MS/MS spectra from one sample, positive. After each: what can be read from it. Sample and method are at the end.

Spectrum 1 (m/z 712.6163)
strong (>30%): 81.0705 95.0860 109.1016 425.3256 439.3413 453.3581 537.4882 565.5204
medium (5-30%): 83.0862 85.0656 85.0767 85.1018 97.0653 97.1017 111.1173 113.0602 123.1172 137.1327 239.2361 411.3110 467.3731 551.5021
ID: Small ions: 137.1327 C10H17+, 123.1172 C9H15+, 113.0602 C6H9O2+, 111.1173 C8H15+, 109.1016 C8H13+, 97.1017 C7H13+, 97.0653 C6H9O+, 95.0860 C7H11+, 85.1018 C6H13+, 85.0767 C4H9N2+, 85.0656 C5H9O+, 83.0862 C6H11+, 81.0705 C6H9+. RT 438 s.

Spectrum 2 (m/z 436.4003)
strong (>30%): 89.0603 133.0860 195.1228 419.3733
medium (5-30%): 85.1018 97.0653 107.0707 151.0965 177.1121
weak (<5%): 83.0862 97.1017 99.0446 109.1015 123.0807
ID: [M+NH4]+ of C24H50O5; probably 2-[2-[2-(2-hexadecoxyethoxy)ethoxy]ethoxy]ethanol, CCCCCCCCCCCCCCCCOCCOCCOCCOCCO or a near isomer. Likely class: Organooxygen compounds. Confidence 0.72. RT 432 s.
Candidates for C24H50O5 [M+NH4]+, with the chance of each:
- 2-[2-[2-(2-hexadecoxyethoxy)ethoxy]ethoxy]ethanol, CCCCCCCCCCCCCCCCOCCOCCOCCOCCO: 72%
- something else: 28%
Annotated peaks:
- m/z 83.0862 C6H11+
- m/z 85.1018 C6H13+
- m/z 97.0653 C6H9O+
- m/z 97.1017 C7H13+
- m/z 99.0446 C5H7O2+
- m/z 107.0707 C4H11O3+
- m/z 151.0965 C6H15O4+
- m/z 195.1228 C8H19O5+
- m/z 419.3733 C24H51O5+

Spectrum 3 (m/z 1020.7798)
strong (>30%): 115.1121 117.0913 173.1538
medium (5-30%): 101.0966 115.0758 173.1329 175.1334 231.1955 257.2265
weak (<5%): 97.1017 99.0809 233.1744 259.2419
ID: Ion formula probably C52H110NO17+. Confidence 0.64. RT 424 s.
Candidates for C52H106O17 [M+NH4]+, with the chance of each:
- CCCCOCC(C)OCC(C)OCC(C)OCC(C)OCC(C)OCC(C)OCC(C)OCC(C)OCC(C)OCC(C)OCC(C)OCC(C)OCC(C)OCC(C)OCC(C)OCC(C)O: 48%
- something else: 52%
Annotated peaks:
- m/z 97.1017 C7H13+
- m/z 101.0966 C6H13O+
- m/z 115.0758 C6H11O2+
- m/z 115.1121 C7H15O+
- m/z 117.0913 C6H13O2+
- m/z 173.1329 C13H17+
- m/z 173.1538 C10H21O2+
- m/z 175.1334 C9H19O3+
- m/z 231.1955 C13H27O3+
- m/z 233.1744 C12H25O4+
- m/z 257.2265 C19H29+
- m/z 259.2419 C19H31+

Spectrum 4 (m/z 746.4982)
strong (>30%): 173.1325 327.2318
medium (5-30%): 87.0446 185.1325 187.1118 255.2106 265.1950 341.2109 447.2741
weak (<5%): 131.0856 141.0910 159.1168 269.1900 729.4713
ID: Small ions: 173.1325 C13H17+, 87.0446 C4H7O2+. Candidate ion formulas, none certain: C39H73NO10P+, score 0.45; C46H68NO7+, score 0.39. RT 440 s.

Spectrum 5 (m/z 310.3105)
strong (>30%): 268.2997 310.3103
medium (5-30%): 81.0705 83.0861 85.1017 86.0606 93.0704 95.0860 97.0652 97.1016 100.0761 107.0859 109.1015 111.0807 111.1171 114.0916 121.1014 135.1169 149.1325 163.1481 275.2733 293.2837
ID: A weak lead: FA 20:1 amide, C20H39NO, [M+H]+. Confidence 0.58. RT 425 s.
Annotated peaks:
- m/z 81.0705 C6H9+
- m/z 83.0861 C6H11+
- m/z 85.1017 C6H13+
- m/z 86.0606 C4H8NO+
- m/z 93.0704 C7H9+
- m/z 95.0860 C7H11+
- m/z 97.0652 C6H9O+
- m/z 97.1016 C7H13+
- m/z 100.0761 C5H10NO+
- m/z 107.0859 C8H11+
- m/z 109.1015 C8H13+
- m/z 111.0807 C7H11O+
- m/z 111.1171 C8H15+
- m/z 114.0916 C6H12NO+
- m/z 121.1014 C9H13+
- m/z 135.1169 C10H15+
- m/z 149.1325 C11H17+
- m/z 163.1481 C12H19+
- m/z 268.2997 C18H38N+
- m/z 275.2733 C20H35+
- m/z 293.2837 C20H37O+
- m/z 310.3103 precursor

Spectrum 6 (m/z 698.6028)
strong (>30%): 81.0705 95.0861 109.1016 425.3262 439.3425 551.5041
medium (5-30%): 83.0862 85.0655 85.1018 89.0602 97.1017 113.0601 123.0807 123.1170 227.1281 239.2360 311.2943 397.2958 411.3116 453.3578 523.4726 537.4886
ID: Small ions: 123.1170 C9H15+, 109.1016 C8H13+, 97.1017 C7H13+, 95.0861 C7H11+, 89.0602 C4H9O2+, 85.1018 C6H13+, 85.0655 C5H9O+, 83.0862 C6H11+, 81.0705 C6H9+. RT 425 s.

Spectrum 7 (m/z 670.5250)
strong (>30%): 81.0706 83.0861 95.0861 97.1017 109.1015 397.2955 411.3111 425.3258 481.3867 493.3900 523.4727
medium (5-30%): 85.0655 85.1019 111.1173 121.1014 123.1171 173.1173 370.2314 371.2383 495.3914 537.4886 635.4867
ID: Ion formula probably C38H72NO8+. RT 431 s.
Annotated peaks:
- m/z 81.0706 C6H9+
- m/z 83.0861 C6H11+
- m/z 85.0655 C5H9O+
- m/z 85.1019 C6H13+
- m/z 95.0861 C7H11+
- m/z 97.1017 C7H13+
- m/z 109.1015 C8H13+
- m/z 111.1173 C8H15+
- m/z 121.1014 C9H13+
- m/z 123.1171 C9H15+
- m/z 173.1173 C9H17O3+
- m/z 397.2955 C23H41O5+
- m/z 411.3111 C24H43O5+
- m/z 425.3258 C25H45O5+
- m/z 493.3900 C30H53O5+
- m/z 495.3914 C26H55O8+
- m/z 523.4727 C33H63O4+
- m/z 537.4886 C34H65O4+
- m/z 635.4867 C38H67O7+

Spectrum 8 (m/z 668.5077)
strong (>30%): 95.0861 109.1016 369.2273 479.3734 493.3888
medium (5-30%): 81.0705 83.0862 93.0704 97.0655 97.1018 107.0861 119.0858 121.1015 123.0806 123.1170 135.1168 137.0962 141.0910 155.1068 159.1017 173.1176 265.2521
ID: Ion formula probably C38H70NO8+. RT 435 s.
Annotated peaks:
- m/z 81.0705 C6H9+
- m/z 83.0862 C6H11+
- m/z 93.0704 C7H9+
- m/z 95.0861 C7H11+
- m/z 97.0655 C6H9O+
- m/z 97.1018 C7H13+
- m/z 107.0861 C8H11+
- m/z 109.1016 C8H13+
- m/z 119.0858 C9H11+
- m/z 121.1015 C9H13+
- m/z 123.0806 C8H11O+
- m/z 123.1170 C9H15+
- m/z 135.1168 C10H15+
- m/z 137.0962 C9H13O+
- m/z 141.0910 C8H13O2+
- m/z 155.1068 C9H15O2+
- m/z 159.1017 C8H15O3+
- m/z 173.1176 C9H17O3+
- m/z 265.2521 C18H33O+
- m/z 369.2273 C20H33O6+
- m/z 479.3734 C29H51O5+
- m/z 493.3888 C30H53O5+

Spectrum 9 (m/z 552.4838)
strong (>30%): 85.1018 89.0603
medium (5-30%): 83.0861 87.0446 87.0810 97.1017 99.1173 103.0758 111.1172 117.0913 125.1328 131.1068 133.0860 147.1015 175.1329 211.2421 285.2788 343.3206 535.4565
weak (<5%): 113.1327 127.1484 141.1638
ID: C30H66NO7+; most likely C30H62O7 as [M+NH4]+. No structure assigned. Likely class: Organooxygen compounds. Confidence 0.93. RT 431 s.
Candidates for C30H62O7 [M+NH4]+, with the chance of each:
- CCCCCCCCCCCCCCOCC(C)OCC(C)OCC(C)OCC(C)OCCOCCO: 7%
- CCCCCCCCCCCCCCOCCOCCOCC(C)OCC(C)OCC(C)OCC(C)O (in silico): 4%
- something else: 89%
Annotated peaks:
- m/z 83.0861 C6H11+
- m/z 85.1018 C6H13+
- m/z 87.0446 C4H7O2+
- m/z 87.0810 C5H11O+
- m/z 97.1017 C7H13+
- m/z 99.1173 C7H15+
- m/z 103.0758 C5H11O2+
- m/z 111.1172 C8H15+
- m/z 113.1327 C8H17+
- m/z 117.0913 C6H13O2+
- m/z 125.1328 C9H17+
- m/z 127.1484 C9H19+
- m/z 131.1068 C7H15O2+
- m/z 147.1015 C7H15O3+
- m/z 175.1329 C9H19O3+
- m/z 211.2421 C15H31+
- m/z 285.2788 C18H37O2+
- m/z 535.4565 C30H63O7+

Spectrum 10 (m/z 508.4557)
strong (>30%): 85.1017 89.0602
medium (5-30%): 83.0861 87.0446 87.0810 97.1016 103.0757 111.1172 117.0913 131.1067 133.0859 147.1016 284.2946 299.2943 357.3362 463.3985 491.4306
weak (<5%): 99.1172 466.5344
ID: C28H62NO6+; most likely C28H58O6 as [M+NH4]+. No structure assigned. Likely class: Organooxygen compounds. Confidence 0.89. RT 437 s.
Candidates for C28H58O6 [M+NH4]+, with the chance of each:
- CCCCCCCCCCCCCCCCOCC(C)OCC(C)OCCOCCOCCO (in silico): 4%
- 2-[2-[2-[2-(2-octadecoxyethoxy)ethoxy]ethoxy]ethoxy]ethanol, CCCCCCCCCCCCCCCCCCOCCOCCOCCOCCOCCO: 4%
- CCCCCCCCCCCCCCCOCC(C)OCC(C)OCC(C)OCCOCCO: 4%
- something else: 88%
Annotated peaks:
- m/z 83.0861 C6H11+
- m/z 85.1017 C6H13+
- m/z 87.0446 C4H7O2+
- m/z 87.0810 C5H11O+
- m/z 97.1016 C7H13+
- m/z 99.1172 C7H15+
- m/z 103.0757 C5H11O2+
- m/z 111.1172 C8H15+
- m/z 117.0913 C6H13O2+
- m/z 131.1067 C7H15O2+
- m/z 147.1016 C7H15O3+
- m/z 463.3985 C26H55O6+
- m/z 491.4306 C28H59O6+

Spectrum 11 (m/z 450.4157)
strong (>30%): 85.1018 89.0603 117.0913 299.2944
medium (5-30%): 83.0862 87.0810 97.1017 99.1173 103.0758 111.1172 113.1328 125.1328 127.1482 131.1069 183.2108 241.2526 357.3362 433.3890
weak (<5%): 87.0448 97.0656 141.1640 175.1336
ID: C25H56NO5+; most likely C25H52O5 as [M+NH4]+. No structure assigned. Likely class: Organooxygen compounds. Confidence 0.85. RT 427 s.
Annotated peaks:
- m/z 83.0862 C6H11+
- m/z 85.1018 C6H13+
- m/z 87.0448 C4H7O2+
- m/z 87.0810 C5H11O+
- m/z 97.1017 C7H13+
- m/z 99.1173 C7H15+
- m/z 103.0758 C5H11O2+
- m/z 111.1172 C8H15+
- m/z 113.1328 C8H17+
- m/z 117.0913 C6H13O2+
- m/z 125.1328 C9H17+
- m/z 127.1482 C9H19+
- m/z 131.1069 C7H15O2+
- m/z 141.1640 C10H21+
- m/z 175.1336 C9H19O3+
- m/z 183.2108 C13H27+
- m/z 241.2526 C16H33O+
- m/z 357.3362 C22H45O3+
- m/z 433.3890 C25H53O5+

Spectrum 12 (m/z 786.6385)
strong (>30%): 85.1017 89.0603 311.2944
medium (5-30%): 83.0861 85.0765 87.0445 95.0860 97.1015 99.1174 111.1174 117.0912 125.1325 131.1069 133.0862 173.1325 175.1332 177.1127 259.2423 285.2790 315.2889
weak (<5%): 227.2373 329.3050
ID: Small ions: 173.1325 C13H17+, 125.1325 C9H17+, 111.1174 C8H15+, 99.1174 C7H15+, 97.1015 C7H13+, 95.0860 C7H11+, 89.0603 C4H9O2+, 87.0445 C4H7O2+, 85.1017 C6H13+, 85.0765 C4H9N2+, 83.0861 C6H11+. RT 429 s.

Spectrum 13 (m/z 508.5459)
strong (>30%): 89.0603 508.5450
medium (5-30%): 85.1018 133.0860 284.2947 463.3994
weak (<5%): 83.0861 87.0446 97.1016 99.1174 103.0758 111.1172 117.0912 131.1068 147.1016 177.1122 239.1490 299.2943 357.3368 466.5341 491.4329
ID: Small ions: 111.1172 C8H15+, 103.0758 C5H11O2+, 97.1016 C7H13+, 89.0603 C4H9O2+, 87.0446 C4H7O2+, 85.1018 C6H13+, 83.0861 C6H11+. RT 435 s.

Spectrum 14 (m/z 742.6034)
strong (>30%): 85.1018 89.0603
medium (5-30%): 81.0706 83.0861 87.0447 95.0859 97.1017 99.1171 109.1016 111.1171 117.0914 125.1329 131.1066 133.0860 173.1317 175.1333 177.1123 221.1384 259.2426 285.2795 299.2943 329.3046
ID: C39H84NO11+; most likely C39H80O11 as [M+NH4]+. No structure assigned. Likely class: Organooxygen compounds. Confidence 0.85. RT 438 s.
Annotated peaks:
- m/z 81.0706 C6H9+
- m/z 83.0861 C6H11+
- m/z 85.1018 C6H13+
- m/z 87.0447 C4H7O2+
- m/z 95.0859 C7H11+
- m/z 97.1017 C7H13+
- m/z 99.1171 C7H15+
- m/z 109.1016 C8H13+
- m/z 111.1171 C8H15+
- m/z 117.0914 C6H13O2+
- m/z 125.1329 C9H17+
- m/z 131.1066 C7H15O2+
- m/z 175.1333 C9H19O3+
- m/z 259.2426 C19H31+
- m/z 285.2795 C18H37O2+
- m/z 299.2943 C19H39O2+
- m/z 329.3046 C20H41O3+

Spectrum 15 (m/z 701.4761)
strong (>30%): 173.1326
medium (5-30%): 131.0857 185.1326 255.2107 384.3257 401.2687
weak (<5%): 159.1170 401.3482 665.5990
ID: C45H65O6+; most likely C45H64O6 as [M+H]+. No structure assigned. Likely class: Prenol lipids. Confidence 0.83. RT 430 s.
Candidates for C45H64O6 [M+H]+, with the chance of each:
- CC(C)c1ccc2c(c1)CCC1C(C)(C(=O)OCC(CO)(CO)COC(=O)C3(C)CCCC4(C)c5ccc(C(C)C)cc5CCC34)CCCC21C: 49%
- CC(C)c1ccc2c(c1)CCC1CC(C)(C(=O)OCC(CO)(CO)COC(=O)C3(C)CCC4(C)c5ccc(C(C)C)cc5CCC4C3)CCC21C: 8%
- CC(C)c1ccc2c(c1)CCC1C(C)C(C(=O)OCC(CO)(CO)COC(=O)C3(C)CCCC4(C)c5ccc(C(C)C)cc5CCC34)CCC21C: 4%
- something else: 39%
Annotated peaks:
- m/z 131.0857 C10H11+
- m/z 173.1326 C13H17+
- m/z 185.1326 C14H17+
- m/z 255.2107 C19H27+
- m/z 401.2687 C25H37O4+

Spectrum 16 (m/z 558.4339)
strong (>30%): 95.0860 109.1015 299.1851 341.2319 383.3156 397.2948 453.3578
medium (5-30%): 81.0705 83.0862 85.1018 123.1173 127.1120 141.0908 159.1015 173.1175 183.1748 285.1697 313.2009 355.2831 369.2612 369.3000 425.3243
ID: Ion formula probably C31H60NO7+. RT 428 s.
Annotated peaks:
- m/z 81.0705 C6H9+
- m/z 83.0862 C6H11+
- m/z 85.1018 C6H13+
- m/z 95.0860 C7H11+
- m/z 109.1015 C8H13+
- m/z 123.1173 C9H15+
- m/z 127.1120 C8H15O+
- m/z 141.0908 C8H13O2+
- m/z 159.1015 C8H15O3+
- m/z 173.1175 C9H17O3+
- m/z 183.1748 C12H23O+
- m/z 285.1697 C15H25O5+
- m/z 299.1851 C16H27O5+
- m/z 313.2009 C17H29O5+
- m/z 341.2319 C19H33O5+
- m/z 369.3000 C22H41O4+
- m/z 383.3156 C23H43O4+
- m/z 397.2948 C23H41O5+
- m/z 453.3578 C27H49O5+

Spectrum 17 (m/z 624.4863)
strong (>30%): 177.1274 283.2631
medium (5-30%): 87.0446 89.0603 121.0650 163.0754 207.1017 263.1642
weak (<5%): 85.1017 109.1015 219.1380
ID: Small ions: 89.0603 C4H9O2+, 87.0446 C4H7O2+. Candidate ion formulas, none certain: C36H66NO7+, score 0.19. RT 436 s.

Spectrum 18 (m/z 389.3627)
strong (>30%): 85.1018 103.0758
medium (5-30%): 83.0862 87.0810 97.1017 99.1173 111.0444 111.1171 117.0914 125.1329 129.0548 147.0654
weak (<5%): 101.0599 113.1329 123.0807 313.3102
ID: Ion formula probably C23H49O4+. Confidence 0.61. RT 428 s.
Annotated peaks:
- m/z 83.0862 C6H11+
- m/z 85.1018 C6H13+
- m/z 87.0810 C5H11O+
- m/z 97.1017 C7H13+
- m/z 99.1173 C7H15+
- m/z 101.0599 C5H9O2+
- m/z 103.0758 C5H11O2+
- m/z 111.1171 C8H15+
- m/z 117.0914 C6H13O2+
- m/z 125.1329 C9H17+

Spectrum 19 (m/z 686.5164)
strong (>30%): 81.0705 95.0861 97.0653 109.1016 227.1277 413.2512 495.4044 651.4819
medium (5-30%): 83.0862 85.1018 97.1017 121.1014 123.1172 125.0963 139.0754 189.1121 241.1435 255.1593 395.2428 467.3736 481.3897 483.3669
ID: Precursor loses H2O + NH3 to 651.4819. Small ions: 123.1172 C9H15+, 121.1014 C9H13+, 109.1016 C8H13+, 97.1017 C7H13+, 97.0653 C6H9O+, 95.0861 C7H11+, 85.1018 C6H13+, 83.0862 C6H11+, 81.0705 C6H9+. RT 426 s.

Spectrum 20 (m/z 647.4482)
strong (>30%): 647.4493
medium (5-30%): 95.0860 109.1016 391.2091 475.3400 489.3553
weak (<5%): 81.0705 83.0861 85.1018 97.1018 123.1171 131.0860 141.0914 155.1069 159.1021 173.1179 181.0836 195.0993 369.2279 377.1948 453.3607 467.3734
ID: Ion formula probably C36H64NaO8+. RT 431 s.
Annotated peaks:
- m/z 81.0705 C6H9+
- m/z 83.0861 C6H11+
- m/z 85.1018 C6H13+
- m/z 95.0860 C7H11+
- m/z 97.1018 C7H13+
- m/z 109.1016 C8H13+
- m/z 123.1171 C9H15+
- m/z 131.0860 C10H11+
- m/z 141.0914 C8H13O2+
- m/z 155.1069 C9H15O2+
- m/z 159.1021 C8H15O3+
- m/z 173.1179 C9H17O3+
- m/z 181.0836 C8H14NaO3+
- m/z 195.0993 C9H16NaO3+
- m/z 377.1948 C19H30NaO6+
- m/z 391.2091 C20H32NaO6+
- m/z 453.3607 C27H49O5+
- m/z 475.3400 C27H48NaO5+
- m/z 489.3553 C28H50NaO5+
- m/z 647.4493 precursor

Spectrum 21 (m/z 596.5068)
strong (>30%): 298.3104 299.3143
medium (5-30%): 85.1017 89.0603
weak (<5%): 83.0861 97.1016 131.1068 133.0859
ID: Ion formula probably C32H70NO8+. A better scan would help confirm this. Confidence 0.77. RT 435 s.
Annotated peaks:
- m/z 85.1017 C6H13+
- m/z 97.1016 C7H13+
- m/z 131.1068 C7H15O2+
- m/z 298.3104 C19H40NO+

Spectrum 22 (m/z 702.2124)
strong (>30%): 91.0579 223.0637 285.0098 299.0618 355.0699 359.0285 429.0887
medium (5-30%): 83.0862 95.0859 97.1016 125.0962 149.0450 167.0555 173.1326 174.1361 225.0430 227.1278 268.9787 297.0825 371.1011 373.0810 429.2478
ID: Reads as siloxane background ion. Confidence 0.95. RT 425 s.

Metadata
Instrument: Q Exactive
Study design: The design appears to include several culture groups (coded 1, 2 and C) with blanks and a pooled QC.
This injection: run type: blank
Project: Non-targeted metabolomics of diatom culture extracts
Repository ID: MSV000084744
